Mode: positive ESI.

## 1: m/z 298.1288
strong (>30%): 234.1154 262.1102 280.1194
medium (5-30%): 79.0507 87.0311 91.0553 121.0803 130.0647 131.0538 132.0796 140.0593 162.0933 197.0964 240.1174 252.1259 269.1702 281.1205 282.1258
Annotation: Tentative composition C14H20NO6+. It comes off at 0.6 min.

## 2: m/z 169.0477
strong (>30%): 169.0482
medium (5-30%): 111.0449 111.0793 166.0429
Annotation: Ion formula C6H10NaO4+; adduct and structure open. Another ion of the same compound would help confirm this. It comes off at 0.7 min.

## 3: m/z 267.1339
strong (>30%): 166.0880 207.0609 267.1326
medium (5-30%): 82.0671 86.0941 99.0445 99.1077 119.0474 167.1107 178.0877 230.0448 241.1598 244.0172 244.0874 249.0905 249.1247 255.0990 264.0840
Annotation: Tentative composition C13H19N2O4+. Much of the strong signal is not assigned to this ion. It comes off at 0.9 min.

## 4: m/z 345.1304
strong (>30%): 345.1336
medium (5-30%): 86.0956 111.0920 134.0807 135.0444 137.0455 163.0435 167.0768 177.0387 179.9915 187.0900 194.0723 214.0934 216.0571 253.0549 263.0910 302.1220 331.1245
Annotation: Fragments with one fitting formula: 134.0807 C5H12NO3+, 111.0920 C6H11N2+, 86.0956 C5H12N+. No formula scored well. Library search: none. It comes off at 0.9 min.

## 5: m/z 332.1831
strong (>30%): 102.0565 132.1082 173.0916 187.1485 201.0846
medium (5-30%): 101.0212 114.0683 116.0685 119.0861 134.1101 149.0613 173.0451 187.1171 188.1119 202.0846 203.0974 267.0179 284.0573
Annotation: Fragments with one fitting formula: 119.0861 C9H11+. No formula scored well. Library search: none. It comes off at 1.0 min.

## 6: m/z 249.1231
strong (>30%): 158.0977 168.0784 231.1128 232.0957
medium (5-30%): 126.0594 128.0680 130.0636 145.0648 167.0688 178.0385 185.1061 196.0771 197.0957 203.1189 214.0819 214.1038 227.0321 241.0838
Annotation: Likely formula C13H16N2O3 ([M+H]+, ion C13H17N2O3+). Confidence 0.77. It comes off at 1.1 min.
Assigned peaks: 232.0957: C13H14NO3+ | 231.1128: C13H15N2O2+ | 203.1189: C12H15N2O+ | 196.0771: C13H10NO+ | 185.1061: C12H13N2+ | 178.0385: C8H6N2O3+• | 168.0784: C9H12O3+• | 145.0648: C10H9O+

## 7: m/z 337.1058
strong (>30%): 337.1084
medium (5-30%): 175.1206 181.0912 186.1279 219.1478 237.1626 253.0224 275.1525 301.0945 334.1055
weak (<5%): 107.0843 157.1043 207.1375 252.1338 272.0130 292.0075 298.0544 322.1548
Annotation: No formula scored well. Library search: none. It comes off at 2.0 min.

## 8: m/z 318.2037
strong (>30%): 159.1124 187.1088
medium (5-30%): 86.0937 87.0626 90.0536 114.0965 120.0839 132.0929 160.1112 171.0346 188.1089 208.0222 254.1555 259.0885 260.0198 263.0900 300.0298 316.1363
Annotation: Tentative composition C14H28N3O5+. This scan alone may not settle the call. Confidence 0.77. It comes off at 2.0 min.
Ranked candidates for C14H27N3O5 [M+H]+: Ser-Ile-Val, CCC(C)C(NC(=O)C(N)CO)C(=O)NC(C(=O)O)C(C)C, p=0.23 | Ser-Leu-Val, CC(C)CC(NC(=O)C(N)CO)C(=O)NC(C(=O)O)C(C)C, p=0.12 | Leu-Ser-Val, CC(C)CC(N)C(=O)NC(CO)C(=O)NC(C(=O)O)C(C)C, p=0.04 | not listed, p=0.61
Assigned peaks: 187.1088: C8H15N2O3+ | 160.1112: C11H14N+ | 159.1124: C7H15N2O2+

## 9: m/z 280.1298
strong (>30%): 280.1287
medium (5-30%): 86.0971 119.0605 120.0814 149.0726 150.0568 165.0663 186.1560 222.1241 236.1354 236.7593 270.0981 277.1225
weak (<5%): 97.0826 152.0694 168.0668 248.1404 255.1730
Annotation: Fragments with one fitting formula: 120.0814 C8H10N+, 119.0605 C7H7N2+, 86.0971 C5H12N+. No formula scored well. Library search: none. It comes off at 2.2 min.

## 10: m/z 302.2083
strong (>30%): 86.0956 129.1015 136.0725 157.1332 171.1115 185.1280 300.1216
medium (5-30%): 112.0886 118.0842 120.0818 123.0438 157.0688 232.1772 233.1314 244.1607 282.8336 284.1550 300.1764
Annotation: Likely formula C14H27N3O4 ([M+H]+, ion C14H28N3O4+). This scan alone may not settle the call. Confidence 0.83. It comes off at 2.3 min.
Ranked candidates for C14H27N3O4 [M+H]+: Ala-Leu-Val, CC(C)CC(NC(=O)C(C)N)C(=O)NC(C(=O)O)C(C)C, p=0.15 | Ala-Ile-Val, CCC(C)C(NC(=O)C(C)N)C(=O)NC(C(=O)O)C(C)C, p=0.08 | Ala-Val-Leu, CC(C)CC(NC(=O)C(NC(=O)C(C)N)C(C)C)C(=O)O, p=0.03 | not listed, p=0.74
Assigned peaks: 185.1280: C9H17N2O2+ | 157.1332: C8H17N2O+ | 136.0725: C3H10N3O3+ | 129.1015: C6H13N2O+ | 123.0438: C7H7O2+ | 120.0818: C8H10N+ | 86.0956: C5H12N+

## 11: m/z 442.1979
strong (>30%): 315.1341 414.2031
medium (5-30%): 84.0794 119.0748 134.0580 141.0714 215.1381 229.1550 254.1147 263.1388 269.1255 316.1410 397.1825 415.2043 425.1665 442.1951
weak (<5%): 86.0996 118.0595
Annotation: Tentative composition C23H28N3O6+. Confidence 0.54. It comes off at 2.3 min.
Assigned peaks: 442.1951: C23H28N3O6+ (precursor) | 414.2031: C22H28N3O5+ | 316.1410: C17H20N2O4+• | 315.1341: C17H19N2O4+ | 263.1388: C14H19N2O3+ | 254.1147: C11H16N3O4+ | 229.1550: C11H21N2O3+ | 215.1381: C10H19N2O3+

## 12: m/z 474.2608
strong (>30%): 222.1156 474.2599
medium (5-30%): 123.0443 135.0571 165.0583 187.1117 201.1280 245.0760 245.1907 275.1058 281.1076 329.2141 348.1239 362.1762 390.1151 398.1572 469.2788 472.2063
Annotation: [M+H]+ of C25H35N3O6; a weak lead is Di-dihydrocaffeoyl spermidine, O=C(CCc1ccc(O)c(O)c1)NCCCCNCCCNC(=O)CCc1ccc(O)c(O)c1 or something close to it. This scan alone may not settle the call. Confidence 0.66. It comes off at 2.3 min.
Ranked candidates for C25H35N3O6 [M+H]+: Di-dihydrocaffeoyl spermidine, O=C(CCc1ccc(O)c(O)c1)NCCCCNCCCNC(=O)CCc1ccc(O)c(O)c1, p=0.16 | not listed, p=0.84
Assigned peaks: 474.2599: C25H36N3O6+ (precursor) | 362.1762: C23H24NO3+ | 329.2141: C24H27N+• | 245.1907: C17H25O+ | 245.0760: C9H13N2O6+ | 222.1156: C15H14N2+• | 201.1280: C14H17O+ | 187.1117: C13H15O+ | 165.0583: C12H7N+• | 123.0443: C7H7O2+

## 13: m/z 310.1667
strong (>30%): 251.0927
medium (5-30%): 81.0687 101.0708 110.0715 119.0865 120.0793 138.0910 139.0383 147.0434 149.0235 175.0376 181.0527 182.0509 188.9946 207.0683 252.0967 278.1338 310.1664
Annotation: [M]+ of C16H24NO5; best candidate, uncertain: Sinapine, COc1cc(C=CC(=O)OCC[N+](C)(C)C)cc(OC)c1O. Likely class: Cinnamic acids and derivatives. Confidence 0.58. It comes off at 2.4 min.
Ranked candidates for C16H24NO5 [M]+: Sinapine, COc1cc(C=CC(=O)OCC[N+](C)(C)C)cc(OC)c1O, p=0.58 | COc1cc(C=CC(=O)OCC[N+](C)(C)C)c(OC)cc1O, p=0.20 | not listed, p=0.22
Assigned peaks: 310.1664: C16H24NO5+ (precursor) | 251.0927: C13H15O5+ | 149.0235: C8H5O3+ | 147.0434: C9H7O2+ | 139.0383: C7H7O3+ | 138.0910: C8H12NO+ | 119.0865: C9H11+

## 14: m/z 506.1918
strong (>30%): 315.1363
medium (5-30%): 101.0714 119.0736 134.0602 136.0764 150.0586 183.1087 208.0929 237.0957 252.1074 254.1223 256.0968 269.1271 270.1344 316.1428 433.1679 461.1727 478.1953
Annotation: Tentative composition C27H28N3O7+. This scan alone may not settle the call. Confidence 0.75. It comes off at 2.4 min.
Assigned peaks: 478.1953: C26H28N3O6+ | 461.1727: C26H25N2O6+ | 316.1428: C20H18N3O+ | 270.1344: C13H20NO5+ | 269.1271: C16H17N2O2+ | 256.0968: C15H14NO3+ | 252.1074: C9H18NO7+ | 208.0929: C6H14N3O5+ | 136.0764: C8H10NO+ | 134.0602: C8H8NO+ | 119.0736: C8H9N+• | 101.0714: C4H9N2O+

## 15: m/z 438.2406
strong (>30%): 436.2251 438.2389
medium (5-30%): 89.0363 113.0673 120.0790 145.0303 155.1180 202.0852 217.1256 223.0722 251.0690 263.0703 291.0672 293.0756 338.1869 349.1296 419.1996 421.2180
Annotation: No formula scored well. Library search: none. It comes off at 2.5 min.
